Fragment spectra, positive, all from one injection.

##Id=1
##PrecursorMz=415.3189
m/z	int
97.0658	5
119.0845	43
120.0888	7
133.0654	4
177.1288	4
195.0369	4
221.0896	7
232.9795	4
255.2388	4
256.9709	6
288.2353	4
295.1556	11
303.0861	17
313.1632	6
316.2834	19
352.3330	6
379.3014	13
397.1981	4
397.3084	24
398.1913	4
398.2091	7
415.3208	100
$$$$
Tentative composition C27H43O3+. Observed at 84 s.

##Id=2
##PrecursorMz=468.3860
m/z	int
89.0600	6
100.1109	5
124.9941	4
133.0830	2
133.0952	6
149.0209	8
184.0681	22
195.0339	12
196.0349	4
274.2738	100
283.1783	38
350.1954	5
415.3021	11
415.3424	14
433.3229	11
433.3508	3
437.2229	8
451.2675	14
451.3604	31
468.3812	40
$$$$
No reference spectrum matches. Formula: undetermined. Losses from the precursor: NH3 to 451.3604. By mass alone: 89.0600 C4H9O2+. Observed at 79 s.

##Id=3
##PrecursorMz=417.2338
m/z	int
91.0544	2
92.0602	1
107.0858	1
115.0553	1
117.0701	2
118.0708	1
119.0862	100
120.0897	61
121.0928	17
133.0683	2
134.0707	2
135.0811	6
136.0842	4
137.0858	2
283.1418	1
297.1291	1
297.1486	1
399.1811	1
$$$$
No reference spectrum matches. Formula: undetermined. By mass alone: 135.0811 C9H11O+, 119.0862 C9H11+. Observed at 43 s.

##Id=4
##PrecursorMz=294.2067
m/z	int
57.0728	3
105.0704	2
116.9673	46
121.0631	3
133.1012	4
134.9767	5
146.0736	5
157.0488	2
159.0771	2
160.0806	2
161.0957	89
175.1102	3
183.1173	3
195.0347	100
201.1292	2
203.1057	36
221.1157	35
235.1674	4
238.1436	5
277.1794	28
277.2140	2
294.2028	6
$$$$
Tentative composition C17H28NO3+. Another ion of the same compound would help confirm this. Some main peaks are unassigned, so the spectrum may be mixed. Observed at 63 s.

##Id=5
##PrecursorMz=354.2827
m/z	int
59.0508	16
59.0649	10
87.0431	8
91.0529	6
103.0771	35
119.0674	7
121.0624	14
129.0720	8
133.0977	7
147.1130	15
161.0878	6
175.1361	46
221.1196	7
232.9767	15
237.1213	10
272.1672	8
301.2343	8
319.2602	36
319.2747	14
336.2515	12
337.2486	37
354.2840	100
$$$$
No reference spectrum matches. Formula: undetermined. By mass alone: 147.1130 C6H15N2O2+. Observed at 64 s.

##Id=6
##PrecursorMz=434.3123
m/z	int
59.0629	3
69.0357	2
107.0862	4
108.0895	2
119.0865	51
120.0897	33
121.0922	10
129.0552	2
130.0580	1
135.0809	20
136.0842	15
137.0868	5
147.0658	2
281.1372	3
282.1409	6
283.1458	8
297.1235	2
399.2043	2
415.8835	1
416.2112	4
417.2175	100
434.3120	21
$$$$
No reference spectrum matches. Formula: undetermined. By mass alone: 135.0809 C9H11O+, 119.0865 C9H11+. Observed at 38 s.

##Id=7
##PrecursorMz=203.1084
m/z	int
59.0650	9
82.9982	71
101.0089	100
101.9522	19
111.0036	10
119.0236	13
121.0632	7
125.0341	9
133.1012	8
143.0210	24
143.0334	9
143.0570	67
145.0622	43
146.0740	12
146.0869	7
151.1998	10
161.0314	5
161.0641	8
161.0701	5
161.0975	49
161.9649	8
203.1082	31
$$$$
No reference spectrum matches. Formula: undetermined. Losses from the precursor: C2H2O to 161.0975. By mass alone: 133.1012 C10H13+. Observed at 60 s.

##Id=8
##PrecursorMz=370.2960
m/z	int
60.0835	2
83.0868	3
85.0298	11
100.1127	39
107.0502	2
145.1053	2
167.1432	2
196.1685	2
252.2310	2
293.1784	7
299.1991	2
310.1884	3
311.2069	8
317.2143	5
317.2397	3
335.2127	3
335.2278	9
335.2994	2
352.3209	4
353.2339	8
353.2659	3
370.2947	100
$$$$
Tentative composition C21H40NO4+. Observed at 51 s.

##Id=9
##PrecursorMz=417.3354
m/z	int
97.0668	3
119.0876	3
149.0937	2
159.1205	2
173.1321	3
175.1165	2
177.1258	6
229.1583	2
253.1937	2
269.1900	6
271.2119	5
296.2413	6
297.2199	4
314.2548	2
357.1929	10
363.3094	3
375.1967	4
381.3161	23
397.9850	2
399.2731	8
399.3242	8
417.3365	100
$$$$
Composition C27H45O3+; not identified further. Observed at 78 s.

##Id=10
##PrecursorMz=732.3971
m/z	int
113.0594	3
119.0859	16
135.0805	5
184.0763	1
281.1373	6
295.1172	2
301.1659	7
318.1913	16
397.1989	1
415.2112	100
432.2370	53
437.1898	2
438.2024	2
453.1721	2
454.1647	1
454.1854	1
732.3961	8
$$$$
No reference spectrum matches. Candidate ion formulas, none certain: C39H58NO12+ (score 0.15, explains 95%). By mass alone: 119.0859 C9H11+. Observed at 39 s.

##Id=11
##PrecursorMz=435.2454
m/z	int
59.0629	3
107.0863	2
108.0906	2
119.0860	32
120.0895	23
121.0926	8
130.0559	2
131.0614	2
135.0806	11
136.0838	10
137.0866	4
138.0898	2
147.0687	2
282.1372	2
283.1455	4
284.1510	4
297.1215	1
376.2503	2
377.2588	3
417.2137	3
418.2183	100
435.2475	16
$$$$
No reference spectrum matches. Candidate ion formulas, none certain: C19H39N4O3S2+ (score 0.20, explains 82%). Losses from the precursor: NH3 to 418.2183. By mass alone: 119.0860 C9H11+. Observed at 38 s.

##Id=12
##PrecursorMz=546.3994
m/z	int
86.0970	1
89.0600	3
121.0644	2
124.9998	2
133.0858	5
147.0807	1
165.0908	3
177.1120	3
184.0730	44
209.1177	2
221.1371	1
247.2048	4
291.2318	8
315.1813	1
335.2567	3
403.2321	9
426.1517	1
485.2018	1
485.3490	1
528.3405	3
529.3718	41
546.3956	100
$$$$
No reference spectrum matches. Formula: undetermined. Losses from the precursor: NH3 to 529.3718. By mass alone: 89.0600 C4H9O2+. Observed at 87 s.

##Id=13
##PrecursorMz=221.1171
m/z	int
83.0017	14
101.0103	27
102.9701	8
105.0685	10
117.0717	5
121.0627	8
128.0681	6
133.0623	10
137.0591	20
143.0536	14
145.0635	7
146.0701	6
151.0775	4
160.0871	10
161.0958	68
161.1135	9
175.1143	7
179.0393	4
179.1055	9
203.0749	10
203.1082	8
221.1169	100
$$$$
Tentative composition C13H17O3+. The call may need more than this one scan. Observed at 63 s.

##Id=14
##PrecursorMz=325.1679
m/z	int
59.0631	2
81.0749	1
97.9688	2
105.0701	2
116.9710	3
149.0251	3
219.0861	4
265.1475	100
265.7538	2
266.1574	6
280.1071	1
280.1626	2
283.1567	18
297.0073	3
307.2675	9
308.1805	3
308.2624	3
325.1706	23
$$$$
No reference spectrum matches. Candidate ion formulas, none certain: C14H29O6S+ (score 0.13, explains 44%). Losses from the precursor: C2H2O to 283.1567, C2H4O2 to 265.1475. Observed at 66 s.

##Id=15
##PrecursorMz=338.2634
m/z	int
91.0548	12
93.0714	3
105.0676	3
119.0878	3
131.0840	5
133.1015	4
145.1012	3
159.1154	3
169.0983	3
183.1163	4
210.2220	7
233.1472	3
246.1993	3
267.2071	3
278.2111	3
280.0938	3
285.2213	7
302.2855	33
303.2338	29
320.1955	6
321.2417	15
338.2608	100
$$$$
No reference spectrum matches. Formula: undetermined. By mass alone: 133.1015 C10H13+, 91.0548 C7H7+. Observed at 54 s.

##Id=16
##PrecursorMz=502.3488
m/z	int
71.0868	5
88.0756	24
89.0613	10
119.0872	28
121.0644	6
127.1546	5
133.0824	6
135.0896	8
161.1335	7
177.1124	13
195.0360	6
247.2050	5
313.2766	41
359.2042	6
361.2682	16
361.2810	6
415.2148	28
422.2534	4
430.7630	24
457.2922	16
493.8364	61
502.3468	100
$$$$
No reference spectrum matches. Formula: undetermined. Losses from the precursor: C2H7N to 457.2922. By mass alone: 161.1335 C12H17+, 88.0756 C4H10NO+. Observed at 69 s.

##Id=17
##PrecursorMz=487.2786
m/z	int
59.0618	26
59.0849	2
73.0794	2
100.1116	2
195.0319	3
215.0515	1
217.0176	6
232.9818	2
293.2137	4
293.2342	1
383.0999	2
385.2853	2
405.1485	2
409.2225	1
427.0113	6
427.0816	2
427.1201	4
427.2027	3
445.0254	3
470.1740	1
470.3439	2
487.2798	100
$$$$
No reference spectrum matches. Formula: undetermined. By mass alone: 100.1116 C6H14N+, 59.0849 C4H11+. Observed at 52 s.

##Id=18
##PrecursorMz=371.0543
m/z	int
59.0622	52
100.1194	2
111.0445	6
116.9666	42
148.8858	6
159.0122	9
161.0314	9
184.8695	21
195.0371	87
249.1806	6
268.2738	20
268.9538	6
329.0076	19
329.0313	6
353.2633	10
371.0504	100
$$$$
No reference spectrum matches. Formula: undetermined. Losses from the precursor: C3H6 to 329.0076. By mass alone: 111.0445 C6H7O2+. Observed at 69 s.

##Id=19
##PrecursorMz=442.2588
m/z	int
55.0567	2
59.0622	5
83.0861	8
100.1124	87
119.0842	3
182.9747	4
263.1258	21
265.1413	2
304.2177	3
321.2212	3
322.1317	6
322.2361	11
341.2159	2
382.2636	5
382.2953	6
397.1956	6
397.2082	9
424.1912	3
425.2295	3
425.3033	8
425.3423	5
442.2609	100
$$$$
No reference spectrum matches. Formula: undetermined. By mass alone: 100.1124 C6H14N+, 83.0861 C6H11+. Observed at 62 s.

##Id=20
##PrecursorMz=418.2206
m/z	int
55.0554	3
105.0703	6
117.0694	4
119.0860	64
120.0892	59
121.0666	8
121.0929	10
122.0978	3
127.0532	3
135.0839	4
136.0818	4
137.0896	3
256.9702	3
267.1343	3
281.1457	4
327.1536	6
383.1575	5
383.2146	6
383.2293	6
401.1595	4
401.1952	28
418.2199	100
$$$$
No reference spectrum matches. Formula: undetermined. Losses from the precursor: NH3 to 401.1952. By mass alone: 119.0860 C9H11+, 117.0694 C9H9+, 105.0703 C8H9+. Observed at 38 s.

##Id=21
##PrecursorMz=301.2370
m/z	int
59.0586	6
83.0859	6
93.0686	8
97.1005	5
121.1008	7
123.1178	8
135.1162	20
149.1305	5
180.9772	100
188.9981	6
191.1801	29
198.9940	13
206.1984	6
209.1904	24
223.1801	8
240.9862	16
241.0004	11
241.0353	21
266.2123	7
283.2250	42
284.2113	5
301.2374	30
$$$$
Tentative composition C17H33O4+. Observed at 86 s.

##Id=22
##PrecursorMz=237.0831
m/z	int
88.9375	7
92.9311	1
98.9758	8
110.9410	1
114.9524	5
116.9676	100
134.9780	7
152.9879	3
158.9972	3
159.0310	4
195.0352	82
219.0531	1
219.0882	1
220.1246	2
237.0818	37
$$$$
Likely calcium adduct ion: CaC8H21O3S+. Observed at 66 s.

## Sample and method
Sample origin: Homo sapiens
Method: positive mode QTOF
Material: cultured liver cells
Strain: Huh-7
Title: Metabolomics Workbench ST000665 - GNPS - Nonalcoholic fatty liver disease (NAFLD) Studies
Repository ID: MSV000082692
